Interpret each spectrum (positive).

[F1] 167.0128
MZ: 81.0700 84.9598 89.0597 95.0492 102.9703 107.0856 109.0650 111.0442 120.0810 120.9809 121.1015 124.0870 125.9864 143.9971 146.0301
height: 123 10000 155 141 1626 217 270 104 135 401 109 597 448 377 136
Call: Likely inorganic or metal-containing ion. Eluted at 4.9 min.

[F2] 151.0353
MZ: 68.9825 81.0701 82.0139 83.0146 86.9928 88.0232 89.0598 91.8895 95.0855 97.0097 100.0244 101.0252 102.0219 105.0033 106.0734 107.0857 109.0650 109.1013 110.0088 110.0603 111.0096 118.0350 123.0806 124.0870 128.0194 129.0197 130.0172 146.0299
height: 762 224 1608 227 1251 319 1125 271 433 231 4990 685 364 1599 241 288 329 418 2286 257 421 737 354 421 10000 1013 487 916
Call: Reads as magnesium adduct ion (MgC5H7N2O2+). Eluted at 4.9 min.

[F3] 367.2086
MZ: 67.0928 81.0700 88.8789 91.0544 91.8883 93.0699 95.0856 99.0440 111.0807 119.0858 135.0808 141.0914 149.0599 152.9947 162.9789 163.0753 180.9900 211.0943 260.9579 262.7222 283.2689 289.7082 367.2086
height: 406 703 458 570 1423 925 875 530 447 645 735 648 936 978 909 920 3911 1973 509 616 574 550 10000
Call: Tentative composition C18H32NaO6+. A better scan would help confirm this. Eluted at 4.9 min.
Peak assignments: 367.2086 C18H32NaO6+ precursor; 211.0943 C9H16NaO4+ (loss of C9H16O2); 163.0753 C10H11O2+; 149.0599 C9H9O2+; 141.0914 C8H13O2+; 135.0808 C9H11O+; 119.0858 C9H11+; 111.0807 C7H11O+; 99.0440 C5H7O2+; 95.0856 C7H11+; 93.0699 C7H9+; 91.0544 C7H7+; 81.0700 C6H9+

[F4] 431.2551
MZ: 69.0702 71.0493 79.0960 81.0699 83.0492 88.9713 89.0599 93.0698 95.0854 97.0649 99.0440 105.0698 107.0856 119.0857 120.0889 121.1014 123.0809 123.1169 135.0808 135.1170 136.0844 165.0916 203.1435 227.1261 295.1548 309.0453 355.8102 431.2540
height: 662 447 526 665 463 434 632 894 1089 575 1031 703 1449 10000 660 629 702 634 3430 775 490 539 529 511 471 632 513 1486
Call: [M+K]+ of C24H40O4; a weak lead is ChenoDeoxyCholic acid, CC(CCC(=O)O)C1CCC2C3C(O)CC4CC(O)CCC4(C)C3CCC12C or something close to it. This ion alone may not settle the call. Eluted at 4.9 min.
Peak assignments: 431.2540 C24H40KO4+ precursor; 203.1435 C14H19O+; 165.0916 C10H13O2+; 135.1170 C10H15+; 135.0808 C9H11O+; 123.1169 C9H15+; 123.0809 C8H11O+; 121.1014 C9H13+; 119.0857 C9H11+; 107.0856 C8H11+; 105.0698 C8H9+; 99.0440 C5H7O2+; 97.0649 C6H9O+; 95.0854 C7H11+; 93.0698 C7H9+; 83.0492 C5H7O+; 81.0699 C6H9+; 71.0493 C4H7O+; 69.0702 C5H9+

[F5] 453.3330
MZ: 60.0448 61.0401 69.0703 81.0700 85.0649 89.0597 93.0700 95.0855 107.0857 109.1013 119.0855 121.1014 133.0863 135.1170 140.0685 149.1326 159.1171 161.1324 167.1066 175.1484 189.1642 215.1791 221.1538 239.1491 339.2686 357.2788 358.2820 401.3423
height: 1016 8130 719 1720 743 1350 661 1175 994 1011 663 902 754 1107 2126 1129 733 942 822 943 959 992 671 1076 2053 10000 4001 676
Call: Fragments with one fitting formula: 161.1324 C12H17+, 159.1171 C12H15+, 149.1326 C11H17+, 135.1170 C10H15+, 133.0863 C6H13O3+, 121.1014 C9H13+, 119.0855 C9H11+, 109.1013 C8H13+, 107.0857 C8H11+, 95.0855 C7H11+, 93.0700 C7H9+, 89.0597 C4H9O2+, 85.0649 C5H9O+, 81.0700 C6H9+, 69.0703 C5H9+, 60.0448 C2H6NO+. Ranked ion formulas (unconfirmed): C25H45N2O5+ 0.31. Eluted at 4.9 min.

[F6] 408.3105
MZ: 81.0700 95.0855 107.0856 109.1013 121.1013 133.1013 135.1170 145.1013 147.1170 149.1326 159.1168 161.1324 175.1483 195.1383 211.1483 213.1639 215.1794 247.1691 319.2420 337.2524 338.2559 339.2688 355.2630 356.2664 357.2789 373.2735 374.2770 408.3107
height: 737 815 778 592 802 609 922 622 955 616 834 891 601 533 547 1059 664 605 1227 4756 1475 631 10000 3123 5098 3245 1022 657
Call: [M+NH4]+ of C24H38O4; a weak lead is 7alpha-hydroxy-3-oxo-5beta-cholan-24-oate, CC(CCC(=O)O)C1CCC2C3C(O)CC4CC(=O)CCC4(C)C3CCC12C or something close to it. Likely class: Steroids and steroid derivatives. Eluted at 5.0 min.
Peak assignments: 408.3107 C24H42NO4+ precursor; 373.2735 C24H37O3+ (loss of H2O + NH3); 355.2630 C24H35O2+ (loss of 2 H2O + NH3); 337.2524 C24H33O+ (loss of H9NO3); 319.2420 C24H31+ (loss of H11NO4); 247.1691 C16H23O2+ (loss of C8H19NO2); 215.1794 C16H23+ (loss of C8H19NO4); 213.1639 C16H21+ (loss of C8H21NO4); 211.1483 C16H19+ (loss of C8H23NO4); 195.1383 C12H19O2+; 175.1483 C13H19+; 161.1324 C12H17+; 159.1168 C12H15+; 149.1326 C11H17+; 147.1170 C11H15+; 145.1013 C11H13+; 135.1170 C10H15+; 133.1013 C10H13+; 121.1013 C9H13+; 109.1013 C8H13+; 107.0856 C8H11+; 95.0855 C7H11+; 81.0700 C6H9+
Candidates for C24H38O4 [M+NH4]+, with the chance of each: 7alpha-hydroxy-3-oxo-5beta-cholan-24-oate, CC(CCC(=O)O)C1CCC2C3C(O)CC4CC(=O)CCC4(C)C3CCC12C, p=0.42; 12alpha-hydroxy-3-oxo-5beta-cholan-24-oate, CC(CCC(=O)O)C1CCC2C3CCC4CC(=O)CCC4(C)C3CC(O)C12C, p=0.24; 3beta-Hydroxy-11-oxo-5beta-cholan-24-oic Acid, CC(CCC(=O)O)C1CCC2C3CCC4CC(O)CCC4(C)C3C(=O)CC12C, p=0.06; CC(CCC(=O)O)C1CCC2C3CC(=O)C4CC(O)CCC4(C)C3CCC12C, p=0.05; not listed, p=0.23

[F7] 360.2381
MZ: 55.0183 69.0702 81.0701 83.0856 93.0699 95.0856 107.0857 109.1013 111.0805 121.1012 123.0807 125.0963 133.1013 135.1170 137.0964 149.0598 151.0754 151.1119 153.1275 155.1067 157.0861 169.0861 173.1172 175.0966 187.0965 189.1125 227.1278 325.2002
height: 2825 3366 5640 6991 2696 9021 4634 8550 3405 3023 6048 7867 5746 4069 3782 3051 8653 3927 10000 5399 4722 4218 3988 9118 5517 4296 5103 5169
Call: C18H34NO6+; most likely C18H30O6 as [M+NH4]+. No structure assigned. Eluted at 5.0 min.
Peak assignments: 325.2002 C18H29O5+ (loss of H2O + NH3); 227.1278 C12H19O4+ (loss of C6H15NO2); 189.1125 C9H17O4+ (loss of C9H17NO2); 187.0965 C9H15O4+ (loss of C9H19NO2); 175.0966 C8H15O4+ (loss of C10H19NO2); 173.1172 C9H17O3+ (loss of C9H17NO3); 169.0861 C9H13O3+ (loss of C9H21NO3); 157.0861 C8H13O3+; 155.1067 C9H15O2+; 153.1275 C10H17O+; 151.1119 C10H15O+; 151.0754 C9H11O2+; 149.0598 C9H9O2+; 137.0964 C9H13O+; 135.1170 C10H15+; 133.1013 C10H13+; 125.0963 C8H13O+; 123.0807 C8H11O+; 121.1012 C9H13+; 111.0805 C7H11O+; 109.1013 C8H13+; 107.0857 C8H11+; 95.0856 C7H11+; 93.0699 C7H9+; 83.0856 C6H11+; 81.0701 C6H9+; 69.0702 C5H9+; 55.0183 C3H3O+

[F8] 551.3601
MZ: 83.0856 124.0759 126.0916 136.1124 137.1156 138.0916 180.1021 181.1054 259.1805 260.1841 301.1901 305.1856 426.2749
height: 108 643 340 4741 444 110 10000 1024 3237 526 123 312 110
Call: Fragments with one fitting formula: 136.1124 C9H14N+, 124.0759 C7H10NO+. Eluted at 5.0 min.

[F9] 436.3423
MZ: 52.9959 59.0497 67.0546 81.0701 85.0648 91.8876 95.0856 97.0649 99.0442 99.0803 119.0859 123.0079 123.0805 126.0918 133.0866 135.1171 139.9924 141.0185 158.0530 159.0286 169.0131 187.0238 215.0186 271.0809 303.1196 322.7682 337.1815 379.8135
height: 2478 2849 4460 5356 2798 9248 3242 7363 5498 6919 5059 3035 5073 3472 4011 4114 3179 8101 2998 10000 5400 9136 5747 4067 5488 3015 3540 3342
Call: Tentative composition C26H46NO4+. Eluted at 5.0 min.
Peak assignments: 141.0185 C6H5O4+; 135.1171 C10H15+; 126.0918 C7H12NO+; 123.0805 C8H11O+; 119.0859 C9H11+; 99.0803 C6H11O+; 99.0442 C5H7O2+; 97.0649 C6H9O+; 95.0856 C7H11+; 85.0648 C5H9O+; 81.0701 C6H9+; 67.0546 C5H7+; 59.0497 C3H7O+
Candidates for C26H42O4 [M+NH4]+, with the chance of each: Maxacalcitol, C=C1C(=CC=C2CCCC3(C)C2CCC3C(C)OCCC(C)(C)O)CC(O)CC1O, p=0.25; not listed, p=0.75

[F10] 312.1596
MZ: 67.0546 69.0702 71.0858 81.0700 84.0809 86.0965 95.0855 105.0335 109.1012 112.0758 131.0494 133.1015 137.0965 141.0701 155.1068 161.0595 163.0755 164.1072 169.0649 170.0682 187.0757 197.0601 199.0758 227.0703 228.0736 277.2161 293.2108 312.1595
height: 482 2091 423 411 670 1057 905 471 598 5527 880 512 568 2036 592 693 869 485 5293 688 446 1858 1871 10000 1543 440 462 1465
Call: Tentatively Piperettine, O=C(C=CC=CC=Cc1ccc2c(c1)OCO2)N1CCCCC1 (C19H21NO3, [M+H]+). Likely class: Benzodioxoles. Eluted at 5.0 min.
Peak assignments: 312.1595 C19H22NO3+ precursor; 227.0703 C14H11O3+ (loss of C5H11N); 199.0758 C13H11O2+ (loss of C6H11NO); 197.0601 C13H9O2+ (loss of C6H13NO); 187.0757 C12H11O2+ (loss of C7H11NO); 169.0649 C12H9O+ (loss of C7H13NO2); 164.1072 C10H14NO+ (loss of C9H8O2); 163.0755 C10H11O2+ (loss of C9H11NO); 161.0595 C10H9O2+ (loss of C9H13NO); 155.1068 C9H15O2+ (loss of C10H7NO); 141.0701 C11H9+ (loss of C8H13NO3); 137.0965 C9H13O+ (loss of C10H9NO2); 133.1015 C10H13+ (loss of C9H9NO3); 131.0494 C9H7O+ (loss of C10H15NO2); 112.0758 C6H10NO+; 109.1012 C8H13+; 105.0335 C7H5O+; 95.0855 C7H11+; 86.0965 C5H12N+; 84.0809 C5H10N+; 81.0700 C6H9+; 71.0858 C5H11+; 69.0702 C5H9+; 67.0546 C5H7+
Candidates for C19H21NO3 [M+H]+, with the chance of each: Piperettine, O=C(C=CC=CC=Cc1ccc2c(c1)OCO2)N1CCCCC1, p=0.54; not listed, p=0.46

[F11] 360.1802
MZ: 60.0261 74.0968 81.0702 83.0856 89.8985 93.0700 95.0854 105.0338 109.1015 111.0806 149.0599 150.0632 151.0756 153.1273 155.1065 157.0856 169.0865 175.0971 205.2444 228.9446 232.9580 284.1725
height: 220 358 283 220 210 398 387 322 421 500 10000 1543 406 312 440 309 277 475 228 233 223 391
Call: Tentative composition C20H26NO5+. Eluted at 5.0 min.
Peak assignments: 175.0971 C8H15O4+ (loss of C12H11NO); 155.1065 C9H15O2+; 151.0756 C9H11O2+; 149.0599 C9H9O2+; 111.0806 C7H11O+; 109.1015 C8H13+

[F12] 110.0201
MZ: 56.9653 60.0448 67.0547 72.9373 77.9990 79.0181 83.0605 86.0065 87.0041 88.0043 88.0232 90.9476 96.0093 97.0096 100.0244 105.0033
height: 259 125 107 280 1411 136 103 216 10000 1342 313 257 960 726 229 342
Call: Reads as magnesium adduct ion (MgC2H4N3O+). A better scan would help confirm this. Eluted at 5.1 min.

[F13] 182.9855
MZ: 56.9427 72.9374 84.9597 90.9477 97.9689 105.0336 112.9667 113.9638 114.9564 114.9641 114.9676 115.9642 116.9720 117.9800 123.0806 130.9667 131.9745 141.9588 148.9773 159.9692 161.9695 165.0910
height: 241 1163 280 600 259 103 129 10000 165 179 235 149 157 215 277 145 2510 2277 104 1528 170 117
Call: Likely inorganic or metal-containing ion. Eluted at 5.1 min.

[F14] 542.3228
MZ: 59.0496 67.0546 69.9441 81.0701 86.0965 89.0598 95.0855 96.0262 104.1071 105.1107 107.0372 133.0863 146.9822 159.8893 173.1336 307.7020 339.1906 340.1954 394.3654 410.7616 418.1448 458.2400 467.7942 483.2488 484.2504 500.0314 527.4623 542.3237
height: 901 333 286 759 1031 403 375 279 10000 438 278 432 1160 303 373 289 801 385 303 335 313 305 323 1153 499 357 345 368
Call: C26H50NNaO7P+; most likely C26H50NO7P as [M+Na]+. No structure assigned. A better scan would help confirm this. Eluted at 5.1 min.
Peak assignments: 542.3237 C26H50NNaO7P+ precursor; 483.2488 C23H41NaO7P+ (loss of C3H9N); 146.9822 C2H5NaO4P+; 104.1071 C5H14NO+; 86.0965 C5H12N+; 81.0701 C6H9+; 59.0496 C3H7O+

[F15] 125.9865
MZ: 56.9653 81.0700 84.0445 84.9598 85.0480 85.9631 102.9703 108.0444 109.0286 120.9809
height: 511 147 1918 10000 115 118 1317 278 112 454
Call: Reads as calcium adduct ion (CaC3H4NO2+). Eluted at 5.1 min.

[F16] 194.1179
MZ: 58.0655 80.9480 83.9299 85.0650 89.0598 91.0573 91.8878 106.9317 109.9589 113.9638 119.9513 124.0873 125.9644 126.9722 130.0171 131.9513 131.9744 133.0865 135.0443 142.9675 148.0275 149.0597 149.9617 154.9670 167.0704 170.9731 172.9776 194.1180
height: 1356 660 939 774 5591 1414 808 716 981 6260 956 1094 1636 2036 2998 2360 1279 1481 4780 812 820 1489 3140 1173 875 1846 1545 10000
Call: Composition C11H16NO2+; not identified further. A better scan would help confirm this. Some main peaks are unassigned, so the spectrum may be mixed. Eluted at 5.2 min.

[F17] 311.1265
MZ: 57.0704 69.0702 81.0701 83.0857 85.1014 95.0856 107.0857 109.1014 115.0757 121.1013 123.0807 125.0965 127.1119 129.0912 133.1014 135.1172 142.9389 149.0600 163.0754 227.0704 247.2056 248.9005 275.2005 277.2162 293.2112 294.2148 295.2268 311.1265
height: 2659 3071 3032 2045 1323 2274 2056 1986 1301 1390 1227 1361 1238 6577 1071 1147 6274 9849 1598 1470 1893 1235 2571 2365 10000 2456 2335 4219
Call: Fragments with one fitting formula: 135.1172 C10H15+, 133.1014 C10H13+, 129.0912 C7H13O2+, 127.1119 C8H15O+, 125.0965 C8H13O+, 123.0807 C8H11O+, 121.1013 C9H13+, 115.0757 C6H11O2+, 109.1014 C8H13+, 107.0857 C8H11+, 95.0856 C7H11+, 85.1014 C6H13+, 83.0857 C6H11+, 81.0701 C6H9+, 69.0702 C5H9+. Eluted at 5.2 min.

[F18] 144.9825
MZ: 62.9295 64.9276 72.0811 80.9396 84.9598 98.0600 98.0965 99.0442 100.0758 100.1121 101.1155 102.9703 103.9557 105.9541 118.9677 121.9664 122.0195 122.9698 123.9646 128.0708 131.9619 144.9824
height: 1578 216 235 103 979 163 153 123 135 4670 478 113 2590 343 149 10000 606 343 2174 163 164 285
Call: Likely inorganic or metal-containing ion. Eluted at 5.2 min.

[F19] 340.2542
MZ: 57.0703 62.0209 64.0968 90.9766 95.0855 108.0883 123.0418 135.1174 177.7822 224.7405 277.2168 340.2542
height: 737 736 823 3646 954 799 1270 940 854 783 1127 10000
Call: Tentative composition C18H36NaO4+. The selected precursor is its M+1 isotope peak. Eluted at 5.2 min.

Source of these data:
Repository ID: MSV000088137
